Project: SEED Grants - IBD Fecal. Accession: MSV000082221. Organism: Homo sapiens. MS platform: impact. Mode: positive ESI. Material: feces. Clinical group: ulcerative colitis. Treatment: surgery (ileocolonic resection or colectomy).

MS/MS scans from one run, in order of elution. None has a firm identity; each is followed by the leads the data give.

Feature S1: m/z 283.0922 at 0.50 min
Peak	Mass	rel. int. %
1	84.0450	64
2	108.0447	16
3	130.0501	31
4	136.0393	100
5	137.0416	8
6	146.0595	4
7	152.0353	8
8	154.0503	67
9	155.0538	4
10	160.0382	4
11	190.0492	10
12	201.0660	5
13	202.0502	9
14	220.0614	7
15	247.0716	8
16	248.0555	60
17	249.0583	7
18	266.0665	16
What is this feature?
Peaks explained: 154.0503 C7H8NO3+, 136.0393 C7H6NO2+. [M+H]+ of C12H14N2O6; best candidate, uncertain: NC(CCC(=O)Nc1ccc(O)c(C(=O)O)c1)C(=O)O. Class: Carboxylic acids and derivatives. (p = 0.56).
Chance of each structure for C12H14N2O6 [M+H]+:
  NC(CCC(=O)Nc1ccc(O)c(C(=O)O)c1)C(=O)O 56%
  Nc1ccc(O)c(C(=O)O)c1C(=O)CCC(N)C(=O)O 4%
  other 40%

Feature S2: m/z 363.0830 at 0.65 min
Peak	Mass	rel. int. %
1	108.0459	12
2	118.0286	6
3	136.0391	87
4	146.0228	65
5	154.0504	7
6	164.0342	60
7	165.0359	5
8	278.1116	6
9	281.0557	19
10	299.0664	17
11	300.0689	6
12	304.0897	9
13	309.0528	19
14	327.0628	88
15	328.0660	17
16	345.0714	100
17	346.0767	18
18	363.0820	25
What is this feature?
Ion formula probably C16H15N2O8+. (p = 0.64)

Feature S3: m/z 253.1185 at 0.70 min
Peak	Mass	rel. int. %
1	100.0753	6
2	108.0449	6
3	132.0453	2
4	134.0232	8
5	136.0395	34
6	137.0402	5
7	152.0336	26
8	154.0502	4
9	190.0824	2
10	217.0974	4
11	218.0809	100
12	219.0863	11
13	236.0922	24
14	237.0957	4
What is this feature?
[M+H]+ of C12H16N2O4; best candidate, uncertain: 5-(5-aminopentanoylamino)-2-hydroxybenzoic acid, NCCCCC(=O)Nc1ccc(O)c(C(=O)O)c1. Class: Benzene and substituted derivatives. (p = 0.51).
Chance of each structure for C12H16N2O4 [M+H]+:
  5-(5-aminopentanoylamino)-2-hydroxybenzoic acid, NCCCCC(=O)Nc1ccc(O)c(C(=O)O)c1 51%
  5-(4-aminopentanoylamino)-2-hydroxybenzoic acid, CC(N)CCC(=O)Nc1ccc(O)c(C(=O)O)c1 4%
  other 45%

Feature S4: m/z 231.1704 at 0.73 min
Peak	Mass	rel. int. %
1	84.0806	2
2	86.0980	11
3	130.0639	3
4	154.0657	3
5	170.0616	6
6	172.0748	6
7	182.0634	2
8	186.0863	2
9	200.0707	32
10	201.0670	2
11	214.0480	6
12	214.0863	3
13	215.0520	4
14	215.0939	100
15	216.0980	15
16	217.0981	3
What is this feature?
Composition C11H23N2O3+; not identified further. This scan alone may not settle the call. Some main peaks are unassigned, so the spectrum may be mixed.

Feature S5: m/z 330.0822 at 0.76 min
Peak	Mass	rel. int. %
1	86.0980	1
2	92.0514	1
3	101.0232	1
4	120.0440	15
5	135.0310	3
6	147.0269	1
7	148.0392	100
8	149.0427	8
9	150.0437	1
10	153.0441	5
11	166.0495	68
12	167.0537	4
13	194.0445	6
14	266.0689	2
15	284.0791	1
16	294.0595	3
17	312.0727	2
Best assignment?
Fragment formulas: 194.0445 C9H8NO4+, 166.0495 C8H8NO3+, 148.0392 C8H6NO2+, 120.0440 C7H6NO+. C13H16NO9+; most likely C13H15NO9 as [M+H]+. No structure assigned. (p = 0.82)

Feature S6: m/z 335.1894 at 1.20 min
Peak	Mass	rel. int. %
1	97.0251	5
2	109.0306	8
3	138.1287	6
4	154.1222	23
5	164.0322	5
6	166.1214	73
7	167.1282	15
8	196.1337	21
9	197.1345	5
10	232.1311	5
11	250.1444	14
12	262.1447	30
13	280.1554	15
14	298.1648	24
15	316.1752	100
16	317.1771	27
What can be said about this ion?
C15H28NO7+; most likely C15H27NO7 as [M+H]+. No structure assigned. The selected precursor is its M+1 isotope peak. (p = 0.85)

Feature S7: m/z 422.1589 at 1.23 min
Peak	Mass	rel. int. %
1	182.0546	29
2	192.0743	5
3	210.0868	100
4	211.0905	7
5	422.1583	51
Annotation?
[M+H]+ of C19H24ClN5O4; best candidate, uncertain: O=c1n(CCCN2CCN(c3ccc(O)c(Cl)c3)CC2)nc2n1C=CC(O)C2O. Class: Diazinanes. (p = 0.50).
Chance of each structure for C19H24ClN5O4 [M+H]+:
  O=c1n(CCCN2CCN(c3ccc(O)c(Cl)c3)CC2)nc2n1C=CC(O)C2O 50%
  other 50%

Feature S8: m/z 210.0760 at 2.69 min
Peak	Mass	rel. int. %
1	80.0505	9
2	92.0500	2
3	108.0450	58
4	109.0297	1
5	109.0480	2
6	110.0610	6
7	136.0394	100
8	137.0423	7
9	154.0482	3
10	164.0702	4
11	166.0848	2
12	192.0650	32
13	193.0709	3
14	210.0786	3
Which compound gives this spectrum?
Likely 2-hydroxy-5-(propanoylamino)benzoic acid, CCC(=O)Nc1ccc(O)c(C(=O)O)c1 (C10H11NO4, [M+H]+). Class: Benzene and substituted derivatives. (p = 0.79).
Chance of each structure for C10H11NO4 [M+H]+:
  2-hydroxy-5-(propanoylamino)benzoic acid, CCC(=O)Nc1ccc(O)c(C(=O)O)c1 79%
  other 21%
